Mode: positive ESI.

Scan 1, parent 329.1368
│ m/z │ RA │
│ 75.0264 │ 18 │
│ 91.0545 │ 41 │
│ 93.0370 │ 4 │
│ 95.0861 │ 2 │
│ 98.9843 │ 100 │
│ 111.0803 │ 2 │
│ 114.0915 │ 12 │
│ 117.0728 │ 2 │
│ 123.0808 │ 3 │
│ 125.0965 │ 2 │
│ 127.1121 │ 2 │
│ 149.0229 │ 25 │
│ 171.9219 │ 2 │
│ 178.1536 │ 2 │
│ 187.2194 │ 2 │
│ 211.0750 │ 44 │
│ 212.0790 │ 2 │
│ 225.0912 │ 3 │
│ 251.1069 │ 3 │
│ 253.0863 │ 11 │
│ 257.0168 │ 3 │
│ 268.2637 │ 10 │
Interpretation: C19H21O5+; most likely C19H20O5 as [M+H]+. No structure assigned. Much of the strong signal is not assigned to this ion. Observed at 8.1 min.

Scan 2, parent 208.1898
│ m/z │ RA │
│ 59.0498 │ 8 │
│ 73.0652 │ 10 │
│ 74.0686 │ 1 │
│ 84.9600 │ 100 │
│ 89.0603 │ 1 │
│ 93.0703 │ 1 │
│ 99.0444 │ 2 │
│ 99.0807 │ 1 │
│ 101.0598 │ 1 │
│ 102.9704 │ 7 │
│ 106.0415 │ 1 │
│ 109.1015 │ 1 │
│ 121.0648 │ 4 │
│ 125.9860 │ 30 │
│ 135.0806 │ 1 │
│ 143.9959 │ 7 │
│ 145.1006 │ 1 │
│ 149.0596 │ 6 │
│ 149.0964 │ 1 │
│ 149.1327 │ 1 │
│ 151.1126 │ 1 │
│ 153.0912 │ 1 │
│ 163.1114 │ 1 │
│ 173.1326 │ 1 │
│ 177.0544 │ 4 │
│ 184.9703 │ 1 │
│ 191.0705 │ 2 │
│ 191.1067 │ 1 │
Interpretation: Best ion formula, uncertain: C10H26NO3+. A better scan would help confirm this. Much of the strong signal is not assigned to this ion. Observed at 8.1 min.

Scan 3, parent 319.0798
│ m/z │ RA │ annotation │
│ 60.0449 │ 39 │  │
│ 81.0705 │ 7 │ C6H9+ │
│ 107.9947 │ 7 │  │
│ 108.9817 │ 6 │  │
│ 117.1408 │ 6 │  │
│ 128.8324 │ 7 │  │
│ 157.0496 │ 11 │ C7H9O4+ (loss of C9H6O3) │
│ 162.9606 │ 7 │  │
│ 180.1526 │ 6 │  │
│ 183.0435 │ 11 │ C12H7O2+ (loss of C4H8O5) │
│ 187.0757 │ 9 │ C12H11O2+ (loss of C4H4O5) │
│ 215.0697 │ 100 │ C13H11O3+ (loss of C3H4O4) │
│ 248.9505 │ 7 │  │
│ 273.0754 │ 43 │ C15H13O5+ (loss of CH2O2) │
Interpretation: C16H15O7+; most likely C16H14O7 as [M+H]+. No structure assigned. Observed at 8.1 min.

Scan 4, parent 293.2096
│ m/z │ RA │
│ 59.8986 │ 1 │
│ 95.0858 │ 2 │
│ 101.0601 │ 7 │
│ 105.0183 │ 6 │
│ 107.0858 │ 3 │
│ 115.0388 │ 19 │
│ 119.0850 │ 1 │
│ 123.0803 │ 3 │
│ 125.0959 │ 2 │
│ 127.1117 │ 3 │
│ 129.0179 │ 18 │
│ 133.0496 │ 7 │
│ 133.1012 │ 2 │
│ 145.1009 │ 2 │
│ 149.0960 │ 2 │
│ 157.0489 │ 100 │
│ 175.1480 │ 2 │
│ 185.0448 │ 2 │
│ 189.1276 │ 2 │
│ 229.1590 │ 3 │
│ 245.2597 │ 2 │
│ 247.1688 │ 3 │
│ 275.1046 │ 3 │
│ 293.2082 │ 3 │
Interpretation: Best ion formula, uncertain: C18H29O3+. This ion alone may not settle the call. Much of the strong signal is not assigned to this ion. Observed at 8.1 min.

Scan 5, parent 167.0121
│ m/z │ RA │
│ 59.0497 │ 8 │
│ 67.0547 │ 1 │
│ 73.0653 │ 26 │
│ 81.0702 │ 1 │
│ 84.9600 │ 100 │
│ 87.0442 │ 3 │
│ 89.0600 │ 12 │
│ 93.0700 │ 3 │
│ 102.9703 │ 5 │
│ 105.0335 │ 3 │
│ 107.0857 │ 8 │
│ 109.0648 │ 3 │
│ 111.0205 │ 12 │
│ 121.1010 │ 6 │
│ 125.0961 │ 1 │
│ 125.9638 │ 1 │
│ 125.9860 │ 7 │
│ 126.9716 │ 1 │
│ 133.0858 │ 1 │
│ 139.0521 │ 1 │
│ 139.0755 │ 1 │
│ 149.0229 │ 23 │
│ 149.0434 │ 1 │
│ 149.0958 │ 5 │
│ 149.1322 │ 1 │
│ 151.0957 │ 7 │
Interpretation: Reads as inorganic or metal-containing ion. A better scan would help confirm this. Observed at 8.1 min.

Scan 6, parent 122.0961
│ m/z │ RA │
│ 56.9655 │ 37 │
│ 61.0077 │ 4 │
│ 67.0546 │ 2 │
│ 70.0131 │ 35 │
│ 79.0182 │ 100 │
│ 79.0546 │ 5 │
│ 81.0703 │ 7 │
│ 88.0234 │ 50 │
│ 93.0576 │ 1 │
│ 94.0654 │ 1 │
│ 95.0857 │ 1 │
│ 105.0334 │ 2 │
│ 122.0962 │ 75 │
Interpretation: Ion formula C8H12N+; adduct and structure open. A better scan would help confirm this. Much of the strong signal is not assigned to this ion. Observed at 8.1 min.

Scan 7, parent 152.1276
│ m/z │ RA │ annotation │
│ 59.0498 │ 19 │ C3H7O+ (loss of C3H11NO2) │
│ 69.0339 │ 4 │  │
│ 73.0288 │ 2 │  │
│ 73.0653 │ 100 │ C4H9O+ (loss of C2H9NO2) │
│ 74.0686 │ 3 │  │
│ 79.0546 │ 2 │  │
│ 88.0044 │ 1 │  │
│ 89.0600 │ 49 │ C4H9O2+ (loss of C2H9NO) │
│ 93.0701 │ 3 │  │
│ 95.0496 │ 3 │  │
│ 95.0859 │ 1 │  │
│ 97.0647 │ 1 │  │
│ 107.0858 │ 4 │  │
│ 111.0440 │ 3 │  │
│ 111.0808 │ 2 │  │
│ 111.9684 │ 1 │  │
│ 117.0909 │ 16 │ C6H13O2+ (loss of H2O + NH3) │
│ 125.0596 │ 2 │  │
│ 135.0800 │ 2 │  │
│ 135.1012 │ 31 │ C6H15O3+ (loss of NH3) │
Interpretation: Tentatively 2-(2-Ethoxyethoxy)ethanol, CCOCCOCCO or a related isomer (C6H14O3, [M+NH4]+). Observed at 8.2 min.
Ranked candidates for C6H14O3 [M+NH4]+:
2-(2-Ethoxyethoxy)ethanol, CCOCCOCCO: 0.50
none of these: 0.50

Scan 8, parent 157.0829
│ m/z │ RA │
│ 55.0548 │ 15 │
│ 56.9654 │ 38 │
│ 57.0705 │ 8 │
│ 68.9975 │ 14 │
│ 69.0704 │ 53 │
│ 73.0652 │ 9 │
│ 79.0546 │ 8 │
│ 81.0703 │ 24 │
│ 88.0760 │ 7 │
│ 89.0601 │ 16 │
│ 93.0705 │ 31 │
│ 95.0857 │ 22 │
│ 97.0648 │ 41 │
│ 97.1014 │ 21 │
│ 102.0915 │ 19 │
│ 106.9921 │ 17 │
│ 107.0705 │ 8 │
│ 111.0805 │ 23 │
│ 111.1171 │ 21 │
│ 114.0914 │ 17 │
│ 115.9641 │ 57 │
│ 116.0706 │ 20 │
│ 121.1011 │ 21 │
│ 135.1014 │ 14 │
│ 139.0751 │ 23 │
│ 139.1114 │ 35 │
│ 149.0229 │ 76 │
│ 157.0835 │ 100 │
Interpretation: Best ion formula, uncertain: C6H14NaO3+. A better scan would help confirm this. Much of the strong signal is not assigned to this ion. Observed at 8.2 min.

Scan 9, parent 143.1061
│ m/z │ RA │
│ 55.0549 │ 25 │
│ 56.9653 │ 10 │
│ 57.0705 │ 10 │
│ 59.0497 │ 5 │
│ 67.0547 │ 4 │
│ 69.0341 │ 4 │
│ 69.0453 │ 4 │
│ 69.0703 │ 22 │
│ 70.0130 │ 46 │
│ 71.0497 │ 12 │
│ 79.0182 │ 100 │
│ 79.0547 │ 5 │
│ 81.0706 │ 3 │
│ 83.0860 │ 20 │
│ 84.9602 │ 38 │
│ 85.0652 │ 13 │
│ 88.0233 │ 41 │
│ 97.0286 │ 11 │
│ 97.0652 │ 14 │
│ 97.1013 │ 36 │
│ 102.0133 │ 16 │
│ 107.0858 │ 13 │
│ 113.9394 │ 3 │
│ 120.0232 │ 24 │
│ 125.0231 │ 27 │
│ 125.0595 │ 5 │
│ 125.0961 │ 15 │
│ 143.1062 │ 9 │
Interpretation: C8H15O2+; most likely C8H14O2 as [M+H]+. No structure assigned. Much of the strong signal is not assigned to this ion. Observed at 8.2 min.

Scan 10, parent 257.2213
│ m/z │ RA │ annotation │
│ 81.0704 │ 7 │ C6H9+ (loss of C8H20N2O2) │
│ 94.1201 │ 7 │  │
│ 95.0496 │ 8 │ C6H7O+ (loss of C8H22N2O) │
│ 95.0856 │ 31 │ C7H11+ (loss of C7H18N2O2) │
│ 99.0440 │ 7 │ C5H7O2+ (loss of C9H22N2) │
│ 102.0596 │ 6 │  │
│ 105.0334 │ 16 │ C7H5O+ (loss of C7H24N2O) │
│ 107.0860 │ 9 │ C8H11+ (loss of C6H18N2O2) │
│ 109.1014 │ 8 │ C8H13+ (loss of C6H16N2O2) │
│ 119.0849 │ 7 │ C9H11+ (loss of C5H18N2O2) │
│ 121.1011 │ 7 │ C9H13+ (loss of C5H16N2O2) │
│ 129.0643 │ 7 │  │
│ 138.1271 │ 7 │ C9H16N+ (loss of C5H13NO2) │
│ 163.0749 │ 39 │  │
│ 177.1635 │ 8 │ C13H21+ (loss of CH8N2O2) │
│ 194.1894 │ 26 │ C13H24N+ (loss of CH5NO2) │
│ 222.1842 │ 17 │ C14H24NO+ (loss of H2O + NH3) │
│ 240.1948 │ 100 │ C14H26NO2+ (loss of NH3) │
Interpretation: C14H29N2O2+; most likely C14H25NO2 as [M+NH4]+. No structure assigned. Observed at 8.2 min.

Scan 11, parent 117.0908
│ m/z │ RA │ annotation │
│ 58.0656 │ 21 │  │
│ 59.0498 │ 100 │ C3H7O+ (loss of C3H6O) │
│ 59.0736 │ 8 │  │
│ 69.0339 │ 7 │ C4H5O+ (loss of C2H8O) │
│ 71.0495 │ 7 │ C4H7O+ (loss of C2H6O) │
│ 71.0688 │ 8 │  │
│ 72.0448 │ 34 │  │
│ 72.0811 │ 26 │  │
│ 73.0651 │ 24 │ C4H9O+ (loss of C2H4O) │
│ 75.0265 │ 9 │  │
│ 88.0759 │ 9 │  │
│ 89.0600 │ 49 │ C4H9O2+ (loss of C2H4) │
│ 89.0792 │ 39 │  │
│ 100.1121 │ 33 │  │
│ 105.9308 │ 5 │  │
│ 117.0910 │ 33 │ C6H13O2+ (precursor) │
Interpretation: Best ion formula, uncertain: C6H13O2+. Possibly formed in the source. Observed at 8.2 min.

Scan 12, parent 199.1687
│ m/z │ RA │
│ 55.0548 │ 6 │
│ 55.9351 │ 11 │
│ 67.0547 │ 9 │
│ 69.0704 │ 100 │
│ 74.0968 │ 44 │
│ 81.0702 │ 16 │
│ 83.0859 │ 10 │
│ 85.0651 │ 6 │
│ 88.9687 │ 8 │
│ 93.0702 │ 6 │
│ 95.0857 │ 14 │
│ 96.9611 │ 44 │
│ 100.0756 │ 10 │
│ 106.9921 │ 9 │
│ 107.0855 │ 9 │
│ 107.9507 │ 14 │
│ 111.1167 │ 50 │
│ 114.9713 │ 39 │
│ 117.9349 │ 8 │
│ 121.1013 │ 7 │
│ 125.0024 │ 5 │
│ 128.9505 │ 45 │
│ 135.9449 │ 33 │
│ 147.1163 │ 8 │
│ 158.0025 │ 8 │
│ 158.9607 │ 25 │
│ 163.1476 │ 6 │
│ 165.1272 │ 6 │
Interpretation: Ion formula C12H23O2+; adduct and structure open. Much of the strong signal is not assigned to this ion. Observed at 8.2 min.

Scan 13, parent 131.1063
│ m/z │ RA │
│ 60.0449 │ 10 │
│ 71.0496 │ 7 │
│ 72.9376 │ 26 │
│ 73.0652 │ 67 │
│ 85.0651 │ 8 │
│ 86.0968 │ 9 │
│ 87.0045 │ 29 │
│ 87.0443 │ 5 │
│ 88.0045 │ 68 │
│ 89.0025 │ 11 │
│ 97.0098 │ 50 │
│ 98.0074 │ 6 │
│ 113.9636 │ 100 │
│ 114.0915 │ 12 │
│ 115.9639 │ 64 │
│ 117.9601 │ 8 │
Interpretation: C7H15O2+; most likely C7H14O2 as [M+H]+. No structure assigned. Much of the strong signal is not assigned to this ion. Observed at 8.2 min.

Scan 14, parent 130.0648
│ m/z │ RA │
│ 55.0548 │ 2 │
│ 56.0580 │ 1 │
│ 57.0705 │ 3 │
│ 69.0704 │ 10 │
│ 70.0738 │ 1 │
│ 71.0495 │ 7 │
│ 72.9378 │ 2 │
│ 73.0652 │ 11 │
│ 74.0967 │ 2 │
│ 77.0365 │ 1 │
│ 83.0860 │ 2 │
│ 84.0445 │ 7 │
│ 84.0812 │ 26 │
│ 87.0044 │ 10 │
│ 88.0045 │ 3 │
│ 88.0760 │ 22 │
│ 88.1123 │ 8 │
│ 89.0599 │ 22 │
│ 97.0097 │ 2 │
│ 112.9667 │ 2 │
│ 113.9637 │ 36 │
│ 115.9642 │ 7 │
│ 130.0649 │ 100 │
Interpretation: Best ion formula, uncertain: C9H8N+. This spectrum alone may not be enough to confirm it. Observed at 8.3 min.

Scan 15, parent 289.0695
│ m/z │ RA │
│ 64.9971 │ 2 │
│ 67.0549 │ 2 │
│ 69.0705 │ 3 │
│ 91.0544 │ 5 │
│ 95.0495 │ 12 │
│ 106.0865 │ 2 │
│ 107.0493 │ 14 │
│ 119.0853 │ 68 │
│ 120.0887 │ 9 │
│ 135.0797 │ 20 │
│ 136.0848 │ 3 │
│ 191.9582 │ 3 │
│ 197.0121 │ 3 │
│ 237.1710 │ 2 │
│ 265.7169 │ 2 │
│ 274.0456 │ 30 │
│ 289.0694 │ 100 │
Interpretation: C15H13O6+; most likely C15H12O6 as [M+H]+. No structure assigned. Observed at 8.3 min.

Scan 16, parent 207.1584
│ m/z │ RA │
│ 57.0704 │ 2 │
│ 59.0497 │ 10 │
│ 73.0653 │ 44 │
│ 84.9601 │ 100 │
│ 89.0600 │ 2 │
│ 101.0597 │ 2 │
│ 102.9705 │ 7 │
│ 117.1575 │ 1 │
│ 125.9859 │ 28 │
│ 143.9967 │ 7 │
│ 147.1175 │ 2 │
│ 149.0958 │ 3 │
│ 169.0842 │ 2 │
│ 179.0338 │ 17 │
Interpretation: C10H23O4+; most likely C10H22O4 as [M+H]+. No structure assigned. Much of the strong signal is not assigned to this ion. Observed at 8.3 min.

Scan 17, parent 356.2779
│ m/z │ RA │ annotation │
│ 89.0414 │ 7 │  │
│ 99.0442 │ 6 │ C5H7O2+ │
│ 118.0776 │ 9 │  │
│ 133.1010 │ 8 │ C10H13+ │
│ 161.0954 │ 63 │ C11H13O+ (loss of C9H25NO3) │
│ 176.1195 │ 13 │ C12H16O+• │
│ 177.0910 │ 41 │ C11H13O2+ (loss of C9H25NO2) │
│ 192.1072 │ 7 │  │
│ 249.1841 │ 100 │  │
│ 297.2177 │ 8 │  │
Interpretation: Best ion formula, uncertain: C20H38NO4+. Observed at 8.3 min.

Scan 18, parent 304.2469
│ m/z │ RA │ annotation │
│ 57.0704 │ 2 │  │
│ 67.0548 │ 1 │  │
│ 69.0704 │ 90 │ C5H9+ │
│ 70.0736 │ 3 │  │
│ 75.0265 │ 10 │  │
│ 83.0858 │ 4 │ C6H11+ │
│ 91.0545 │ 8 │ C7H7+ │
│ 93.0368 │ 3 │  │
│ 105.0334 │ 2 │  │
│ 111.1169 │ 100 │ C8H15+ (loss of C8H19NO4) │
│ 112.1203 │ 7 │  │
│ 134.8276 │ 2 │  │
│ 137.0592 │ 2 │  │
│ 148.1006 │ 2 │  │
│ 148.8161 │ 2 │  │
│ 151.0391 │ 2 │  │
│ 165.1283 │ 2 │  │
│ 184.9100 │ 2 │  │
│ 199.1695 │ 3 │  │
│ 212.2372 │ 8 │ C14H30N+ (loss of C2H4O4) │
│ 216.0735 │ 8 │  │
│ 242.2305 │ 3 │  │
│ 243.8428 │ 2 │  │
│ 286.2190 │ 28 │  │
│ 287.2246 │ 2 │  │
Interpretation: Likely 2,2,4-Trimethyl-1,3-pentadienol diisobutyrate, CC(C)C(=O)OCC(C)(C)C(OC(=O)C(C)C)C(C)C (C16H30O4, [M+NH4]+). Observed at 8.3 min.
Ranked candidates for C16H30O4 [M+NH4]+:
2,2,4-Trimethyl-1,3-pentadienol diisobutyrate, CC(C)C(=O)OCC(C)(C)C(OC(=O)C(C)C)C(C)C: 0.86
none of these: 0.14

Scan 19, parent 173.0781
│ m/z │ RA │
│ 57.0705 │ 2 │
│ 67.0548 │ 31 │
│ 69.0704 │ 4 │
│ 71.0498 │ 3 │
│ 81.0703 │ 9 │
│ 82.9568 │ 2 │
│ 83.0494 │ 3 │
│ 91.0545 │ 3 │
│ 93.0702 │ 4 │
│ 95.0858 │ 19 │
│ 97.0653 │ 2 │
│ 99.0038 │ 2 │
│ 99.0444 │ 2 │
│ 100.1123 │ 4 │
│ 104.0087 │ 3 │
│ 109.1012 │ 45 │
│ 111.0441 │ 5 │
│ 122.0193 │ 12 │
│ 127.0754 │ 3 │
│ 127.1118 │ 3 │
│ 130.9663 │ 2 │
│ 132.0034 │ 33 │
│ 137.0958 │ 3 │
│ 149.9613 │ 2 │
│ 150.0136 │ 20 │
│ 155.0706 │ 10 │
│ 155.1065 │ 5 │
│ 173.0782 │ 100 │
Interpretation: Best ion formula, uncertain: C6H14NaO4+. A better scan would help confirm this. Observed at 8.3 min.

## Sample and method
Organisms in the study include: Bacteria, Fungi
Acquired on: Q Exactive Plus
Run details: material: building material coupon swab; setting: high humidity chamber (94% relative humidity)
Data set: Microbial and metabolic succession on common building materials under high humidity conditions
